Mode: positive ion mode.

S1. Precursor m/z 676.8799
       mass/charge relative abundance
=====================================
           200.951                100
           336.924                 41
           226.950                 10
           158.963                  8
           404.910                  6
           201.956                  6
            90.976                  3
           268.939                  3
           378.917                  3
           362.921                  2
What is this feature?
Reads as inorganic or metal-containing ion. Estimated probability 0.80. Eluted at 13.2 min.

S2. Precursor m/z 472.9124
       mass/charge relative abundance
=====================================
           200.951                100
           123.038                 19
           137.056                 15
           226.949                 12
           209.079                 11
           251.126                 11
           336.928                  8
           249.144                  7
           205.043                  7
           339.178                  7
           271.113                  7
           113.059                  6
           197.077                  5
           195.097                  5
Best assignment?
Reads as inorganic or metal-containing ion. This scan alone may not settle the call. Estimated probability 0.72. Eluted at 13.0 min.

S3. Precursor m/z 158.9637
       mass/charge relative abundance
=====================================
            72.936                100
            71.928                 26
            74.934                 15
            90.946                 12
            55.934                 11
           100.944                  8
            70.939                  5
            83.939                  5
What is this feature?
Reads as inorganic or metal-containing ion. Estimated probability 0.80. Eluted at 13.9 min.

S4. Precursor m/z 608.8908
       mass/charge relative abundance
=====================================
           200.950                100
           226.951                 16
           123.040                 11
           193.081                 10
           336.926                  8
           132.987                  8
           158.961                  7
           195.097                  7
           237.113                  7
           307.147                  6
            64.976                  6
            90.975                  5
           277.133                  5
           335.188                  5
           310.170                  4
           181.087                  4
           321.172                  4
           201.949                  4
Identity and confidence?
Reads as inorganic or metal-containing ion. This scan alone may not settle the call. Estimated probability 0.78. Eluted at 12.9 min.

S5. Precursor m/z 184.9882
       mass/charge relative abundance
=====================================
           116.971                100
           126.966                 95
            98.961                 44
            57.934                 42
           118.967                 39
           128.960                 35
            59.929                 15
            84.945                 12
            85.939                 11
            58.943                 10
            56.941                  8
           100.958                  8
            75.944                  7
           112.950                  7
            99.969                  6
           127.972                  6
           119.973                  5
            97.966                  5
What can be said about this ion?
Reads as inorganic or metal-containing ion. Estimated probability 0.80. Eluted at 13.3 min.

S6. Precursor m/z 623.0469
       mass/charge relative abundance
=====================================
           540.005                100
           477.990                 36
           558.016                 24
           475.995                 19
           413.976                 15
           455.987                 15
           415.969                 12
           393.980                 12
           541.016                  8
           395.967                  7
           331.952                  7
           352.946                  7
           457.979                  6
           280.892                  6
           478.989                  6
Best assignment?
Reads as inorganic or metal-containing ion. This scan alone may not settle the call. Estimated probability 0.77. Eluted at 13.3 min.

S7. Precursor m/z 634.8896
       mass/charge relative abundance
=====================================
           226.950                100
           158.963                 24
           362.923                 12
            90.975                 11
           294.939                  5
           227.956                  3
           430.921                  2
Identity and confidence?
Reads as inorganic or metal-containing ion. Estimated probability 0.80. Eluted at 13.2 min.

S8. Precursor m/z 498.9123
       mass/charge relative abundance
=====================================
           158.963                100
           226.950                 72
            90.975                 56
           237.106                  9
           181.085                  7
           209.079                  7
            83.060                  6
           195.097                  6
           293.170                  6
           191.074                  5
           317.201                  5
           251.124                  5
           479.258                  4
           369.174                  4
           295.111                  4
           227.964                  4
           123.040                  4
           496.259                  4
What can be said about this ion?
Reads as inorganic or metal-containing ion. Estimated probability 0.80. Eluted at 13.0 min.

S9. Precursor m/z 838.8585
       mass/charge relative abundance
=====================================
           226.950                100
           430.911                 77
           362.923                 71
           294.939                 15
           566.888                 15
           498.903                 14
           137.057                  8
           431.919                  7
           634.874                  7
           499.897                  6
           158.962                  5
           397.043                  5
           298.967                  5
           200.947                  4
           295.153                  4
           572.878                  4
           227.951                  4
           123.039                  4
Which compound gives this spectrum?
Reads as salt cluster ion (C12H8O20F6Na11+). Estimated probability 0.89. Eluted at 13.1 min.

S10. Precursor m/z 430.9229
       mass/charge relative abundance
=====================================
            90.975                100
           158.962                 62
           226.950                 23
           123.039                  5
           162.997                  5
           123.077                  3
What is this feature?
Reads as inorganic or metal-containing ion. Estimated probability 0.80. Eluted at 12.9 min.

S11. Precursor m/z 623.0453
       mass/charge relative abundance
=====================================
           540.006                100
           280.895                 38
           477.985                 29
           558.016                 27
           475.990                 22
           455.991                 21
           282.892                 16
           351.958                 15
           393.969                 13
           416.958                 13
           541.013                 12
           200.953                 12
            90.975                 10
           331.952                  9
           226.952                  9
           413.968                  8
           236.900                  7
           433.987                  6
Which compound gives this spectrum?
Reads as inorganic or metal-containing ion. Estimated probability 0.80. Eluted at 13.3 min.

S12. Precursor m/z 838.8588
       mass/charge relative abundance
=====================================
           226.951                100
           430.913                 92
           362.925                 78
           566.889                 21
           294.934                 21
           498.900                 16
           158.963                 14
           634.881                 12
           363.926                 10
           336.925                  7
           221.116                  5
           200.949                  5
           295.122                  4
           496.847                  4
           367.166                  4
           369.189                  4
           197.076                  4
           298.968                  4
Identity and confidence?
Reads as salt cluster ion (C12H8O20F6Na11+). Estimated probability 0.89. Eluted at 13.0 min.

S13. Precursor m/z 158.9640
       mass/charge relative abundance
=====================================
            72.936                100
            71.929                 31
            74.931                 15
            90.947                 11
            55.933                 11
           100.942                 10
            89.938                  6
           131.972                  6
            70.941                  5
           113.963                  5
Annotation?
Reads as inorganic or metal-containing ion. Estimated probability 0.80. Eluted at 13.6 min.

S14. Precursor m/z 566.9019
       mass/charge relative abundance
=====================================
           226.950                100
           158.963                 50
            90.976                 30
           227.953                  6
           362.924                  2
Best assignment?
Reads as inorganic or metal-containing ion. Estimated probability 0.80. Eluted at 13.2 min.

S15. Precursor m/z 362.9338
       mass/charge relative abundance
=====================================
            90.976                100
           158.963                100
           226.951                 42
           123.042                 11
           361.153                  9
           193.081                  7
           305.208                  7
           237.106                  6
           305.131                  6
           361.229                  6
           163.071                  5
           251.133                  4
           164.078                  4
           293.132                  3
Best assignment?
Reads as inorganic or metal-containing ion. Estimated probability 0.80. Eluted at 12.8 min.

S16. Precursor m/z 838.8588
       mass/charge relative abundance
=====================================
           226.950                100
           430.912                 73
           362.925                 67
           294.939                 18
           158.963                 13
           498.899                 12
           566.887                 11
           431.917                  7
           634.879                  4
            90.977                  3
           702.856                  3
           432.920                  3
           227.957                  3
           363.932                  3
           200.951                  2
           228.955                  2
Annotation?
Reads as salt cluster ion (C12H8O20F6Na11+). Estimated probability 0.89. Eluted at 13.2 min.

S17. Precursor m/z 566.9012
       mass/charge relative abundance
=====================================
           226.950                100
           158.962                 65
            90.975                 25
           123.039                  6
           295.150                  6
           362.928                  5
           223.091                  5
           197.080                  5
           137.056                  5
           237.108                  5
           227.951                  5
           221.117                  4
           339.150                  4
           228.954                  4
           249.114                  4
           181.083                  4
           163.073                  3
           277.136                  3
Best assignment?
Reads as inorganic or metal-containing ion. Estimated probability 0.80. Eluted at 12.9 min.

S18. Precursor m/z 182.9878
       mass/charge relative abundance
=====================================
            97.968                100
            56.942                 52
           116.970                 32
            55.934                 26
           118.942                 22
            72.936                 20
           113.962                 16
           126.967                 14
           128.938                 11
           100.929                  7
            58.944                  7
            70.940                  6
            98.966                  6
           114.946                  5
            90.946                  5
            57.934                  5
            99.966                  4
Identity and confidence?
Reads as inorganic or metal-containing ion. Estimated probability 0.80. Eluted at 13.4 min.

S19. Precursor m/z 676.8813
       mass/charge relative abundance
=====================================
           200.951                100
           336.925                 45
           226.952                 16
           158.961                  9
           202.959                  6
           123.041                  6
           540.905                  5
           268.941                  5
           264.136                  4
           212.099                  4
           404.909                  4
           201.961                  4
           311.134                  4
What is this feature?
Reads as inorganic or metal-containing ion. Estimated probability 0.80. Eluted at 13.1 min.

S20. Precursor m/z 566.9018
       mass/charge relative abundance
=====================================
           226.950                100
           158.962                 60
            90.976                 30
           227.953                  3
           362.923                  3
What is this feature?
Reads as inorganic or metal-containing ion. Estimated probability 0.80. Eluted at 13.2 min.

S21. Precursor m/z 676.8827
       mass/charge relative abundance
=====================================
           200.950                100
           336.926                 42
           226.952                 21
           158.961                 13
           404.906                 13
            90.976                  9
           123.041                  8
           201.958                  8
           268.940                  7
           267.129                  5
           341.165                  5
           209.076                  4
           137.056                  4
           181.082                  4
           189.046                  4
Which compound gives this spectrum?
Reads as inorganic or metal-containing ion. Estimated probability 0.80. Eluted at 13.0 min.

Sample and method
Sample origin: Homo sapiens
Acquired on: maXis
Run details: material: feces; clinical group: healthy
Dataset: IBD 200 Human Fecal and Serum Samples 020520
